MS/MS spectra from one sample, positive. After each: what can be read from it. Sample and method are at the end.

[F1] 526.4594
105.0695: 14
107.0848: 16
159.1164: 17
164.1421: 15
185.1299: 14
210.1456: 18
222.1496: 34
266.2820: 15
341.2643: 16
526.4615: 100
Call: Small ions: 159.1164 C12H15+, 105.0695 C8H9+. RT = 885 s

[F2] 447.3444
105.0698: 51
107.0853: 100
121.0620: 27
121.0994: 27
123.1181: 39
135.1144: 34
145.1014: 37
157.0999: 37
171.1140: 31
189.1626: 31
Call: Small ions: 145.1014 C11H13+, 107.0853 C8H11+, 105.0698 C8H9+. RT = 885 s

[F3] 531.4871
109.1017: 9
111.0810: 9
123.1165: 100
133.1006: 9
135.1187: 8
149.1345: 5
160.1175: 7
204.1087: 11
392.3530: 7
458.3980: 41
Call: Best ion formula, uncertain: C34H63N2O2+. Estimated probability 0.54. RT = 886 s.
Assigned peaks: 458.3980: C30H52NO2+; 392.3530: C25H46NO2+; 133.1006: C10H13+; 123.1165: C9H15+; 111.0810: C7H11O+; 109.1017: C8H13+

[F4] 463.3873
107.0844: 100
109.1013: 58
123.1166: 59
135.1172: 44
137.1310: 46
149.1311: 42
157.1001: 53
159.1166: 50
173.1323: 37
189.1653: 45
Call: Small ions: 173.1323 C13H17+, 159.1166 C12H15+, 135.1172 C10H15+, 123.1166 C9H15+, 109.1013 C8H13+. Candidate ion formulas, none certain: C28H51N2O3+ (86% of fragment height). RT = 888 s

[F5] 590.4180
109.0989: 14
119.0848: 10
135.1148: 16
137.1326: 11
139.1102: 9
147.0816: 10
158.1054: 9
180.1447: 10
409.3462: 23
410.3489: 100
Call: Small ions: 137.1326 C10H17+. RT = 889 s

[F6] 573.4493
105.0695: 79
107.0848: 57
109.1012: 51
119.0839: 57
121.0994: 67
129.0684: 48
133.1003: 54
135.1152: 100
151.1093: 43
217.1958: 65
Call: Small ions: 109.1012 C8H13+, 105.0695 C8H9+. RT = 889 s

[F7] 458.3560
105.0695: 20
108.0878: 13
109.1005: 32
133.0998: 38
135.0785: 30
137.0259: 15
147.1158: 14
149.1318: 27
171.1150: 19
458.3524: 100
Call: Small ions: 149.1318 C11H17+, 105.0695 C8H9+. RT = 890 s

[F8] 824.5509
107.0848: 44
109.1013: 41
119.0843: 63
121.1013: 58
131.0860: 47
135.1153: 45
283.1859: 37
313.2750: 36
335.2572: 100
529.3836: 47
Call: Small ions: 131.0860 C10H11+, 121.1013 C9H13+, 109.1013 C8H13+. RT = 891 s

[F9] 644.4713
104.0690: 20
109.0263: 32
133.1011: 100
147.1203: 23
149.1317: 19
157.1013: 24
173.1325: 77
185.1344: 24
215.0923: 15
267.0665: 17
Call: Small ions: 173.1325 C13H17+, 157.1013 C12H13+, 133.1011 C10H13+, 104.0690 C4H10NO2+. RT = 892 s

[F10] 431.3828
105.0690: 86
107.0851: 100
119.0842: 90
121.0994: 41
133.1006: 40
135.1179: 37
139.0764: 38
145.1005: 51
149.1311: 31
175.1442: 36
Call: Small ions: 145.1005 C11H13+, 133.1006 C10H13+, 107.0851 C8H11+. Candidate ion formulas, none certain: C24H51N2O4+ (66% of fragment height). RT = 892 s

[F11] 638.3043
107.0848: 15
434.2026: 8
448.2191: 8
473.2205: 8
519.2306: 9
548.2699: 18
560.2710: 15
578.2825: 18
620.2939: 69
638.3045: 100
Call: Best ion formula, uncertain: C38H44N3O4S+. Estimated probability 0.77. RT = 892 s.
Assigned peaks: 638.3045: C38H44N3O4S+ precursor; 620.2939: C38H42N3O3S+; 578.2825: C36H40N3O2S+; 560.2710: C36H38N3OS+; 448.2191: C26H30N3O4+; 434.2026: C25H28N3O4+; 107.0848: C8H11+

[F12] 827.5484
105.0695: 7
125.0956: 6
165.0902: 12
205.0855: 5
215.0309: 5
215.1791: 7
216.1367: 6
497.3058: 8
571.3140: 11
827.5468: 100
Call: Small ions: 105.0695 C8H9+. RT = 892 s

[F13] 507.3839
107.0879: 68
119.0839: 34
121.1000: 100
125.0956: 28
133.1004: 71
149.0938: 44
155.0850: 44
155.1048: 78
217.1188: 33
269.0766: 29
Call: Small ions: 155.0850 C12H11+. RT = 894 s

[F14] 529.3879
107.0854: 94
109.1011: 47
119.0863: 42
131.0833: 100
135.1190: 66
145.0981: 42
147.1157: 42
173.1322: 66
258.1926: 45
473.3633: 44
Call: Best ion formula, uncertain: C33H53O5+. Estimated probability 0.80. RT = 895 s.
Assigned peaks: 473.3633: C30H49O4+; 173.1322: C13H17+; 147.1157: C11H15+; 119.0863: C9H11+; 109.1011: C8H13+; 107.0854: C8H11+

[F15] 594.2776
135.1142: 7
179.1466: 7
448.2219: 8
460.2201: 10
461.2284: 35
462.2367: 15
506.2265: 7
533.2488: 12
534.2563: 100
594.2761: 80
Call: Losses from the precursor: C2H4O2 to 534.2563, C5H8O4 to 462.2367. RT = 898 s

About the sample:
Organism: Oldenlandia diffusa
Instrument: 6545 Q-TOF LC/MS
Preparation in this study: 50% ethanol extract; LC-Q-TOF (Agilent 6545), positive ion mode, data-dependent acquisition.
Study design: Herbal medicine extract of Oldenlandia diffusa (BHSSC) was prepared with 50% ethanol and profiled by LC-Q-TOF in positive ion mode. Five replicate data-dependent acquisition runs are provided with no comparison groups.
Sample: material: herbal medicine (traditional Chinese medicine) extract; extract: 50% ethanol
Study: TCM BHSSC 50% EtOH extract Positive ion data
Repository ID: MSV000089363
